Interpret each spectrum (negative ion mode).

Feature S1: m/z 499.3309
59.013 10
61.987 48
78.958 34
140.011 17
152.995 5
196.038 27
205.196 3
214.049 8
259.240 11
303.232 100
Low-mass fragments fit 59.013 C2H3O2-. Tentative formulas, best first: C26H48N2O5P-, score 0.17.

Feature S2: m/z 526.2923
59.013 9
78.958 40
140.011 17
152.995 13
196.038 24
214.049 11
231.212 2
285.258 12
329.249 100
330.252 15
Ion formula C27H45NO7P-; adduct and structure open. Class: Glycerophospholipids. (p = 1.00).

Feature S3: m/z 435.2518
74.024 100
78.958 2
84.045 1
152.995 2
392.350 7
Best ion formula, uncertain: C21H40O7P-. A better scan would help confirm this. Some main peaks are unassigned, so the spectrum may be mixed.

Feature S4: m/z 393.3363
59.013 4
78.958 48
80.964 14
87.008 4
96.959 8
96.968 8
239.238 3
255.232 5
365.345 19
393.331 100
Low-mass fragments fit 87.008 C3H3O3-, 59.013 C2H3O2-.

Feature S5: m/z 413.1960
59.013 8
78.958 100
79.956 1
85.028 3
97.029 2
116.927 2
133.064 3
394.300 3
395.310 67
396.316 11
Best ion formula, uncertain: C24H29O6-. This ion alone may not settle the call. Some main peaks are unassigned, so the spectrum may be mixed.

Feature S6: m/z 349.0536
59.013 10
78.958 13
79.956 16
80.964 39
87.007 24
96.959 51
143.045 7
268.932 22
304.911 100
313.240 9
Low-mass fragments fit 143.045 C5H7N2O3-, 87.007 C3H3O3-, 59.013 C2H3O2-.

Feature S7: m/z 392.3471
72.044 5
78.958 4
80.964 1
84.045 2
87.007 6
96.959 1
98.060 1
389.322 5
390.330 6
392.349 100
Low-mass fragments fit 87.007 C3H3O3-, 84.045 C4H6NO-, 72.044 C3H6NO-.

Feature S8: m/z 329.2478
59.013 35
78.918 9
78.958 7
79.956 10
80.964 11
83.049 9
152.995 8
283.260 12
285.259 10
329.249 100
Low-mass fragments fit 83.049 C5H7O-.

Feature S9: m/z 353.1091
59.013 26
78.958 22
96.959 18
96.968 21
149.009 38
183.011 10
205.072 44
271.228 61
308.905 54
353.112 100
Unknown.

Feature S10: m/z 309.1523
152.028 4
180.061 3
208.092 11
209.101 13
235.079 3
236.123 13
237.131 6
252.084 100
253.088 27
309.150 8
Best ion formula, uncertain: C17H25O3S-.

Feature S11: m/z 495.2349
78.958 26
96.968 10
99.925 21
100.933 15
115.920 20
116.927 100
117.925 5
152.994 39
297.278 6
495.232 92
Best ion formula, uncertain: C22H40O10P-.

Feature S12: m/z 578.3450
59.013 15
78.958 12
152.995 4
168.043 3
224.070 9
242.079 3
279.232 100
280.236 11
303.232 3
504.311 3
Likely the lipid LPC 18:2 (C26H50NO7P, [M+CH3COO]-). (p = 0.86).

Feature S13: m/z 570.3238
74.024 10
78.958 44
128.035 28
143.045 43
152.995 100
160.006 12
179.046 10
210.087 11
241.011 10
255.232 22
Low-mass fragments fit 143.045 C5H7N2O3-, 128.035 C5H6NO3-, 74.024 C2H4NO2-.

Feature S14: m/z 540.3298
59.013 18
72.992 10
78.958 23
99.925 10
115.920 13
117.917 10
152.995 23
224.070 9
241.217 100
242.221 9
Ion formula C25H51NO9P-; adduct and structure open.

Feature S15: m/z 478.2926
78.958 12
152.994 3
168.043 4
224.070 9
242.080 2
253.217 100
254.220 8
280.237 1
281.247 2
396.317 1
Best ion formula, uncertain: C23H45NO7P-. This spectrum alone may not be enough to confirm it.

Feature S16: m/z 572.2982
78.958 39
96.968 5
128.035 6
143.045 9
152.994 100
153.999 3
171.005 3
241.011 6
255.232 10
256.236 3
Tentatively the lipid LPS 22:4 (C28H48NO9P, [M-H]-). (p = 0.55).

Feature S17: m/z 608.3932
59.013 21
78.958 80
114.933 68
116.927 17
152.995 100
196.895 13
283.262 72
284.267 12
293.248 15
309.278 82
Likely the lipid LPS 24:0 (C30H60NO9P, [M-H]-). (p = 0.75).

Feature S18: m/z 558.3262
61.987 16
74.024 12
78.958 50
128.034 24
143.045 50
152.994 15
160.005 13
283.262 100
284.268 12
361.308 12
Low-mass fragments fit 143.045 C5H7N2O3-, 128.034 C5H6NO3-, 74.024 C2H4NO2-.

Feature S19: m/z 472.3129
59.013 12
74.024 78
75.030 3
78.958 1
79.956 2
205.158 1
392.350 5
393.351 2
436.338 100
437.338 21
Low-mass fragments fit 74.024 C2H4NO2-, 59.013 C2H3O2-. Commonly read as 74.024 (glycinate), though other structures fit.

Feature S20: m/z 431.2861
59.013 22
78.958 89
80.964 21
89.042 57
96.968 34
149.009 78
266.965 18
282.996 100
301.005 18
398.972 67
Low-mass fragments fit 59.013 C2H3O2-.

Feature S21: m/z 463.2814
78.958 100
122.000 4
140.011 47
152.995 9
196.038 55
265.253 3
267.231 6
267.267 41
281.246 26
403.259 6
Likely the lipid LPA 20:1 (C23H45O7P, [M-H]-). (p = 0.82).

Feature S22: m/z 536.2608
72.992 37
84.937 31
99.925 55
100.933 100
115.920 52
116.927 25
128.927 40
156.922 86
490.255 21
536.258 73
Best ion formula, uncertain: C22H42F3NO8P-. This ion alone may not settle the call. Some main peaks are unassigned, so the spectrum may be mixed.

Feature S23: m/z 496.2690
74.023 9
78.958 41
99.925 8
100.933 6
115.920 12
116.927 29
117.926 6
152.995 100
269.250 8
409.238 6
Tentatively the lipid LPS 16:0 (C22H44NO9P, [M-H]-). (p = 0.58).

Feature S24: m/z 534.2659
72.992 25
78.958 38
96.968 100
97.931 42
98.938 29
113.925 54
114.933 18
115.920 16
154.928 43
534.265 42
Unknown.

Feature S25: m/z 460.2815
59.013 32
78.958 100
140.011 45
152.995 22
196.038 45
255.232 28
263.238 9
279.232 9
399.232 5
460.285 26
Tentatively the lipid LPE O-18:3 (C23H44NO6P, [M-H]-). (p = 0.58).

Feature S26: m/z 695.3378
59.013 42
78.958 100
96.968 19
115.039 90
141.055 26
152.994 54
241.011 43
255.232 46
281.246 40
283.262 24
Likely formula C32H57O14P ([M-H]-, ion C32H56O14P-). Class: Glycerophospholipids. (p = 0.79).

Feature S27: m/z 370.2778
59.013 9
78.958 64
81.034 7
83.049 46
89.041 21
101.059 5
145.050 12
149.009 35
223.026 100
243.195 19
Low-mass fragments fit 81.034 C5H5O-, 59.013 C2H3O2-.

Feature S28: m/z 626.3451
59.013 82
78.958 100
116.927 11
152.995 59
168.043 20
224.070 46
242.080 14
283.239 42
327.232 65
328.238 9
Best ion formula, uncertain: C32H53NO9P-. Class: Glycerophospholipids. (p = 0.79).

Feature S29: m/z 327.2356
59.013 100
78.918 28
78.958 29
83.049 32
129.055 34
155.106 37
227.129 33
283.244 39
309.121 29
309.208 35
Neutral losses: CO2 to 283.244.

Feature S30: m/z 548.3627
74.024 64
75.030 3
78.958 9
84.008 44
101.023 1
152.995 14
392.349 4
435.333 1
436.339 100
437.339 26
Best ion formula, uncertain: C28H56NO5P2-. (p = 0.51).

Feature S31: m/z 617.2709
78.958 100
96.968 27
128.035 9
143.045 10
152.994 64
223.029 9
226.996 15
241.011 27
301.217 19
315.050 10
Tentatively the lipid LPI 20:5 (C29H47O12P, [M-H]-). (p = 0.66).

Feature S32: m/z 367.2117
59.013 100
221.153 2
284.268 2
Best ion formula, uncertain: C20H31O6-. (p = 0.71).

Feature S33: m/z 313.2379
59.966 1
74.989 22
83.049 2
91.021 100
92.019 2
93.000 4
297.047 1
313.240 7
Ion formula C18H33O4-; adduct and structure open. A better scan would help confirm this. Some main peaks are unassigned, so the spectrum may be mixed.

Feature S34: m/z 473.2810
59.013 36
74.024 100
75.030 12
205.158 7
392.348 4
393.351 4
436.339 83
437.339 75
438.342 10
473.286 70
Low-mass fragments fit 74.024 C2H4NO2-, 59.013 C2H3O2-. Commonly read as 74.024 (glycinate), though other structures fit.

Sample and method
Source given for the study: Rattus norvegicus
Instrument: Thermo Q Exactive HF-X Orbitrap
Method: negative ion mode, reversed phase HSS T3
Sample: chromatography: Reversed phase; ACQUITY UPLC HSS T3 (100 x 2.1mm,1.8um); material: Rat H9C2 cell line
Data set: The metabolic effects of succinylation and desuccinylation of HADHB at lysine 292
